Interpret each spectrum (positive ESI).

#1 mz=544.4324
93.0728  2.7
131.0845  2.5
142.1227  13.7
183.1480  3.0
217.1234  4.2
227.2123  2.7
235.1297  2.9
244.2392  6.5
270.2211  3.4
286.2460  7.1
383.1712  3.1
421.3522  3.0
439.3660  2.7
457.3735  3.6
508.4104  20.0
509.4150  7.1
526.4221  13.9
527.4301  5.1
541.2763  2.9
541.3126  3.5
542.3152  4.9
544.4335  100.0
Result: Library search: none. No confident formula. Losses from the precursor: H2O to 526.4221, 2 H2O to 508.4104. Retention 4.3 min.

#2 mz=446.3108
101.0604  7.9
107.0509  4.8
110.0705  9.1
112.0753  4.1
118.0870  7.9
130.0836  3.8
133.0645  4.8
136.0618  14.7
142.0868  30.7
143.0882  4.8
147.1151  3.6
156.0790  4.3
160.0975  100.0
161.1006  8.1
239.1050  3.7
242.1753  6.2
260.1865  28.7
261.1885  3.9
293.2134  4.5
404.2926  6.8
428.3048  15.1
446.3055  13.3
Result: Ion formula probably C23H44NO7+. Another ion of the same compound would help confirm this. Confidence 0.54. Retention 4.3 min.
Assigned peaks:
101.0604 C5H9O2+
112.0753 C6H10NO+
118.0870 C5H12NO2+
133.0645 C9H9O+
136.0618 C4H10NO4+
142.0868 C7H12NO2+
160.0975 C7H14NO3+
242.1753 C13H24NO3+
260.1865 C13H26NO4+ (C10H18O3 lost)
428.3048 C23H42NO6+ (H2O lost)

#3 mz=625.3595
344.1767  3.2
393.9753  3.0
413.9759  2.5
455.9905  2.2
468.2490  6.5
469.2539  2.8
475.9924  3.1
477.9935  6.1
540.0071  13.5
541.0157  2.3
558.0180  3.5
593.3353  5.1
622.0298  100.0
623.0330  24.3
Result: Ion formula probably C34H49N4O7+. A better scan would help confirm this. Some main peaks are unassigned, so the spectrum may be mixed. Retention 4.3 min.

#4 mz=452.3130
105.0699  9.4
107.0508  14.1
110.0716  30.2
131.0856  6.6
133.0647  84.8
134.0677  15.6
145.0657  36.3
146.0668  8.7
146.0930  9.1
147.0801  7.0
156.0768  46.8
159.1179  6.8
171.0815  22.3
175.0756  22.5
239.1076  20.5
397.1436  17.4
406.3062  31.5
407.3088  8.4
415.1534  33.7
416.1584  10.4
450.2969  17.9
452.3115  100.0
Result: Ion formula probably C24H42N3O5+. A better scan would help confirm this. Confidence 0.73. Retention 4.4 min.
Assigned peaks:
105.0699 C8H9+
107.0508 C7H7O+
110.0716 C5H8N3+
131.0856 C10H11+
133.0647 C9H9O+
145.0657 C10H9O+
146.0930 C5H12N3O2+
147.0801 C10H11O+
156.0768 C6H10N3O2+
159.1179 C12H15+
171.0815 C12H11O+
175.0756 C11H11O2+
239.1076 C16H15O2+
406.3062 C23H40N3O3+ (CH2O2 lost)
452.3115 C24H42N3O5+ precursor

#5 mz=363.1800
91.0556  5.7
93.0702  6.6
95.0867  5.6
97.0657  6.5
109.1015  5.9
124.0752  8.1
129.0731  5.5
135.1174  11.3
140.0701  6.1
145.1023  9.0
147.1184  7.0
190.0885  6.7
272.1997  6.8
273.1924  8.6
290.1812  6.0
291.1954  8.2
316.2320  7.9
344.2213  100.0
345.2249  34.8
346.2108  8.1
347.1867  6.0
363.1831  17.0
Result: Ion formula probably C20H27O6+. Retention 4.4 min.

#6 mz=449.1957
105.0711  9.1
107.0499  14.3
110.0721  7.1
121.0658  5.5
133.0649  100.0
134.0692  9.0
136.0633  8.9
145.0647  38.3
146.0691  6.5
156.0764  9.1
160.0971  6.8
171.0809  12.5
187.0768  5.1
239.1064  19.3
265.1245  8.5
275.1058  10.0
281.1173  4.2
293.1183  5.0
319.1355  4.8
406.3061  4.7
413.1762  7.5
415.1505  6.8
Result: Ion C27H29O6+, likely [M+H]+ of C27H28O6; structure open. Confidence 0.86. Retention 4.4 min.
Assigned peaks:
105.0711 C8H9+
107.0499 C7H7O+
121.0658 C8H9O+
133.0649 C9H9O+
145.0647 C10H9O+
171.0809 C12H11O+
187.0768 C12H11O2+
239.1064 C16H15O2+
265.1245 C18H17O2+ (C9H12O4 lost)
275.1058 C19H15O2+ (C8H14O4 lost)
281.1173 C18H17O3+ (C9H12O3 lost)
293.1183 C19H17O3+ (C8H12O3 lost)
319.1355 C21H19O3+ (C6H10O3 lost)
413.1762 C27H25O4+ (2 H2O lost)

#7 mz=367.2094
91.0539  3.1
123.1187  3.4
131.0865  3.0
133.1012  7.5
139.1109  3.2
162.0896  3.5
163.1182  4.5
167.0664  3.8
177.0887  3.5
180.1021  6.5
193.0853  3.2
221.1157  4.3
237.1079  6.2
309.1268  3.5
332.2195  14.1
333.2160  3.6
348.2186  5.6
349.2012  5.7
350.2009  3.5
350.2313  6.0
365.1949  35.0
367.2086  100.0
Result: Ion formula probably C18H32NaO6+. A better scan would help confirm this. Retention 4.4 min.

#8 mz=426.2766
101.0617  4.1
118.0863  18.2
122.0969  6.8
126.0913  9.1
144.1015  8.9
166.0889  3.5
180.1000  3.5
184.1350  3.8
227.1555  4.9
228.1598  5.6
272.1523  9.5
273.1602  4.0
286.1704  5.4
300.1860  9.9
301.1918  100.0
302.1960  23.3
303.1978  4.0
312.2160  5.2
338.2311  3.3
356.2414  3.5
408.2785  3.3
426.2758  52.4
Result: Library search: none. No confident formula. By mass alone: 122.0969 C8H12N+, 118.0863 C5H12NO2+. Retention 4.5 min.

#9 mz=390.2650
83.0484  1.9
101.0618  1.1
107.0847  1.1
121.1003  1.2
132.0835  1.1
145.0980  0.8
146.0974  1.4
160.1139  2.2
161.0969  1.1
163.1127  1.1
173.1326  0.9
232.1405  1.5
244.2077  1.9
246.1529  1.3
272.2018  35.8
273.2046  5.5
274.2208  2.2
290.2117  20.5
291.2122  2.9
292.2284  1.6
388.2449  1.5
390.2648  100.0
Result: Ion C23H36NO4+, likely [M+H]+ of C23H35NO4; structure open. Confidence 0.77. Retention 4.5 min.
Assigned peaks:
83.0484 C5H7O+
146.0974 C10H12N+
160.1139 C11H14N+
244.2077 C17H26N+ (C6H10O4 lost)
272.2018 C18H26NO+ (C5H10O3 lost)
290.2117 C18H28NO2+ (C5H8O2 lost)
292.2284 C18H30NO2+ (C5H6O2 lost)
390.2648 C23H36NO4+ precursor

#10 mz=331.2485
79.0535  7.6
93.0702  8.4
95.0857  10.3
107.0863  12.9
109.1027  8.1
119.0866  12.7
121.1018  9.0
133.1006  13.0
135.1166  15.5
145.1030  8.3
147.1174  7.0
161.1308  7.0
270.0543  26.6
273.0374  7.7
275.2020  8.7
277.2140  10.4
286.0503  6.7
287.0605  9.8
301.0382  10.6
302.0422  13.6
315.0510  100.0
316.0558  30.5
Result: Ion formula probably C18H35O5+. Some main peaks are unassigned, so the spectrum may be mixed. Retention 4.5 min.

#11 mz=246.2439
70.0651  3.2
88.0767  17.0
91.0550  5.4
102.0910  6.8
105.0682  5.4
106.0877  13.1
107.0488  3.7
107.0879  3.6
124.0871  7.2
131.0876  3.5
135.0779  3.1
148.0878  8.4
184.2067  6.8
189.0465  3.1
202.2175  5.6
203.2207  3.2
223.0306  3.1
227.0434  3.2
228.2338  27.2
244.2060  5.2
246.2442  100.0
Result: Composition C14H32NO2+; not identified further. Confidence 0.92. Retention 4.6 min.
Candidates, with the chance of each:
Myristic acid, CCCCCCCCCCCCCC(=O)O as [M+NH4]+: 30%
2-[decyl(2-hydroxyethyl)amino]ethanol, CCCCCCCCCCN(CCO)CCO as [M+H]+: 11%
none of these: 59%
Assigned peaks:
70.0651 C4H8N+ (C10H24O2 lost)
88.0767 C4H10NO+ (C10H22O lost)
102.0910 C5H12NO+ (C9H20O lost)
106.0877 C4H12NO2+ (C10H20 lost)
184.2067 C12H26N+ (C2H6O2 lost)
202.2175 C12H28NO+ (C2H4O lost)
228.2338 C14H30NO+ (H2O lost)
246.2442 C14H32NO2+ precursor

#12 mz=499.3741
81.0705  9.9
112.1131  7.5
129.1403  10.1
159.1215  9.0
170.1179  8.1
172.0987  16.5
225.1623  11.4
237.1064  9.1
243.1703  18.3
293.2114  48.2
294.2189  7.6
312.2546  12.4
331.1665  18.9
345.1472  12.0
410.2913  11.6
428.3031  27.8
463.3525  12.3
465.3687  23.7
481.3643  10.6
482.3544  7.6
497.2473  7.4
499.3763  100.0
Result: Ion formula probably C27H51N2O6+. Confidence 0.75. Retention 4.6 min.
Assigned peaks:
81.0705 C6H9+
112.1131 C7H14N+
129.1403 C7H17N2+
170.1179 C9H16NO2+
172.0987 C8H14NO3+
225.1623 C12H21N2O2+
243.1703 C12H23N2O3+
293.2114 C18H29O3+
312.2546 C18H34NO3+ (C9H17NO3 lost)
410.2913 C23H40NO5+ (C4H11NO lost)
428.3031 C23H42NO6+ (C4H9N lost)
463.3525 C27H47N2O4+ (2 H2O lost)
481.3643 C27H49N2O5+ (H2O lost)
499.3763 C27H51N2O6+ precursor

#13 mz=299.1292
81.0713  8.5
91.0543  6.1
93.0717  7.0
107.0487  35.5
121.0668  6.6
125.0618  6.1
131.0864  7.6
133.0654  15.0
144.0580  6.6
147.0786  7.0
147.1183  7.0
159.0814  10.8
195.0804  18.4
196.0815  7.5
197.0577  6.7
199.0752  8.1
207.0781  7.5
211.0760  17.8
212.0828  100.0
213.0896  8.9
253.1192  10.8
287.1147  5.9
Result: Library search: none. No confident formula. By mass alone: 147.1183 C11H15+, 131.0864 C10H11+, 91.0543 C7H7+, 81.0713 C6H9+. Retention 4.7 min.

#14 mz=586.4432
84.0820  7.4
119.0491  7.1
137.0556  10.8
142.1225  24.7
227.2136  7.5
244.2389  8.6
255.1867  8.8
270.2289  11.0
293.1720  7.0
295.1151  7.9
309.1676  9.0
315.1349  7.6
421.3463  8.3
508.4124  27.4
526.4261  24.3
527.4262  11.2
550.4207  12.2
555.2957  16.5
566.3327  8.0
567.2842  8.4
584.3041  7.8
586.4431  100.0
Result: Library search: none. Ranked ion formulas (unconfirmed): C31H60N3O7+, score 0.11. Losses from the precursor: 2 H2O to 550.4207, C2H4O2 to 526.4261. By mass alone: 84.0820 C5H10N+. Often a marker: 84.0820 (lysine or pipecolate immonium); isomers are possible. Retention 4.7 min.

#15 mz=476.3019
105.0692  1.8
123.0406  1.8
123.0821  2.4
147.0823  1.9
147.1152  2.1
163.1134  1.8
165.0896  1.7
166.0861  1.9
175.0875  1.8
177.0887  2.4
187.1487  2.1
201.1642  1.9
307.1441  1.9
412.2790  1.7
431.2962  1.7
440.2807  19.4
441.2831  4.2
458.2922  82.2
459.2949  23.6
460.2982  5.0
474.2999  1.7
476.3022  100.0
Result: Ion C27H42NO6+, likely [M+H]+ of C27H41NO6; structure open. Confidence 0.86. Retention 4.8 min.
Assigned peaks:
440.2807 C27H38NO4+ (2 H2O lost)
458.2922 C27H40NO5+ (H2O lost)

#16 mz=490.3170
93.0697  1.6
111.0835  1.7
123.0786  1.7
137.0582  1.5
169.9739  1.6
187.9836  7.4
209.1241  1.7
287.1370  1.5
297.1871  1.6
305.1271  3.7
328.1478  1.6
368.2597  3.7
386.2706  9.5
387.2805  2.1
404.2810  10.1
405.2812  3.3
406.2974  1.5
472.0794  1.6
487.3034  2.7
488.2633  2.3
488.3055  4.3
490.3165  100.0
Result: Ion formula probably C28H44NO6+. A better scan would help confirm this. Confidence 0.71. Retention 4.8 min.
Assigned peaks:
93.0697 C7H9+
297.1871 C20H25O2+ (C8H19NO4 lost)
368.2597 C24H34NO2+ (C4H10O4 lost)
386.2706 C24H36NO3+ (C4H8O3 lost)
404.2810 C24H38NO4+ (C4H6O2 lost)
406.2974 C24H40NO4+ (C4H4O2 lost)
490.3165 C28H44NO6+ precursor

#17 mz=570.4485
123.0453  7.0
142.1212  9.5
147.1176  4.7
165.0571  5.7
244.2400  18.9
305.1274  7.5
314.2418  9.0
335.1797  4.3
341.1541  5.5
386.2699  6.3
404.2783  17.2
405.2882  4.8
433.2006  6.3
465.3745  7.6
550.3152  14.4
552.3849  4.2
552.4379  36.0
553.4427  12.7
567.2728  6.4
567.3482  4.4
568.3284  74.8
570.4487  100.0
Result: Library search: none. No confident formula. Losses from the precursor: H2O to 552.4379. By mass alone: 147.1176 C11H15+, 123.0453 C7H7O2+. Retention 4.8 min.

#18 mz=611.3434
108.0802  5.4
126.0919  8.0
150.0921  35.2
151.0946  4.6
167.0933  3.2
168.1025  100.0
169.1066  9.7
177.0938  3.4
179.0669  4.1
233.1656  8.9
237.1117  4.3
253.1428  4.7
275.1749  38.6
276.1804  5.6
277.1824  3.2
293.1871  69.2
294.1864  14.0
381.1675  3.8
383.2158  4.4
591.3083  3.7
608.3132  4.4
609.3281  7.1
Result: Ion C33H47N4O7+, likely [M+H]+ of C33H46N4O7; structure open. Likely class: Tetrapyrroles and derivatives. A better scan would help confirm this. Confidence 0.78. Retention 4.8 min.
Assigned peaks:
108.0802 C7H10N+
126.0919 C7H12NO+
150.0921 C9H12NO+
168.1025 C9H14NO2+
179.0669 C5H11N2O5+
233.1656 C14H21N2O+
275.1749 C16H23N2O2+
293.1871 C16H25N2O3+
294.1864 C20H24NO+

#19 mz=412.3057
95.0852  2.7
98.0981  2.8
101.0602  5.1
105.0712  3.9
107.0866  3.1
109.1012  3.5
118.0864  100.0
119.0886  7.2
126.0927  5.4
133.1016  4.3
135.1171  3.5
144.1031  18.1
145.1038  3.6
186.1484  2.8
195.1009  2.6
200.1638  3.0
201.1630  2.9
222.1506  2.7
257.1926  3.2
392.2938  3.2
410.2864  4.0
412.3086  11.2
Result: Ion C23H42NO5+, likely [M+H]+ of C23H41NO5; structure open. A better scan would help confirm this. Confidence 0.73. Retention 4.9 min.
Assigned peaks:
101.0602 C5H9O2+
118.0864 C5H12NO2+
126.0927 C7H12NO+
133.1016 C10H13+
144.1031 C7H14NO2+
412.3086 C23H42NO5+ precursor

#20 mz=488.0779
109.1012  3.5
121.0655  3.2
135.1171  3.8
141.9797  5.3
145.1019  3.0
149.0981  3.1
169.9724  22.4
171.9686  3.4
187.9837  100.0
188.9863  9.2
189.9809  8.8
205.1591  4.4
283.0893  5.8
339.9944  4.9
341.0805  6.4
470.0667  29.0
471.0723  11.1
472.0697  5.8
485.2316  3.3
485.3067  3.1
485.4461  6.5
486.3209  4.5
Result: Ion formula probably C22H22N3O4S3+. Confidence 0.57. Retention 4.9 min.
Assigned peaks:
141.9797 C5H4NS2+
169.9724 C6H4NOS2+
187.9837 C6H6NO2S2+
283.0893 C16H15N2OS+
339.9944 C17H10NOS3+ (C5H12N2O3 lost)
341.0805 C18H17N2OS2+ (C4H5NO3S lost)
470.0667 C22H20N3O3S3+ (H2O lost)

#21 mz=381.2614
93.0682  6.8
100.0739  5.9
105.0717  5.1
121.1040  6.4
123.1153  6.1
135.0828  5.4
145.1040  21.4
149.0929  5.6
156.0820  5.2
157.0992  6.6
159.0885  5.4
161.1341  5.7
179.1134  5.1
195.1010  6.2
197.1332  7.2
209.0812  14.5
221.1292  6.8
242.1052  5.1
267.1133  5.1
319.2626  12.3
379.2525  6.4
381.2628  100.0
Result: Ion formula probably C23H35F2O2+. A better scan would help confirm this. Retention 5.1 min.

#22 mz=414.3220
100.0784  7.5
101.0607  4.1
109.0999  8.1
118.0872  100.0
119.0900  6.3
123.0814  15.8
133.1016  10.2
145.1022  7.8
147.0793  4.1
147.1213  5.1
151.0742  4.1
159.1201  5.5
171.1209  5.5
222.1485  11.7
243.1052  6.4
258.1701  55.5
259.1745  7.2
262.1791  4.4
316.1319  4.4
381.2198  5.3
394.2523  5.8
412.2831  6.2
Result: Composition C23H44NO5+; not identified further. A better scan would help confirm this. Confidence 0.94. Retention 5.1 min.
Candidates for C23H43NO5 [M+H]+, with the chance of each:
18-[[(1S)-1-carboxybutyl]amino]-18-oxooctadecanoic acid, CCCC(NC(=O)CCCCCCCCCCCCCCCCC(=O)O)C(=O)O: 13%
none of these: 87%
Assigned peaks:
101.0607 C5H9O2+
118.0872 C5H12NO2+
123.0814 C8H11O+
133.1016 C10H13+
145.1022 C11H13+
222.1485 C13H20NO2+ (C10H24O3 lost)
258.1701 C13H24NO4+ (C10H20O lost)

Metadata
Source: Ceratotherium simum simum
Instrument: maXis
Preparation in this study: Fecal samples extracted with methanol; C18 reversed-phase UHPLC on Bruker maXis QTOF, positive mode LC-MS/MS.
This injection: extract: methanol; method: C18 UHPLC, Bruker maXis QTOF, positive mode; material: feces
Title: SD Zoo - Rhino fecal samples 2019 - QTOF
Keywords: rhino, transition, fecal metabolome
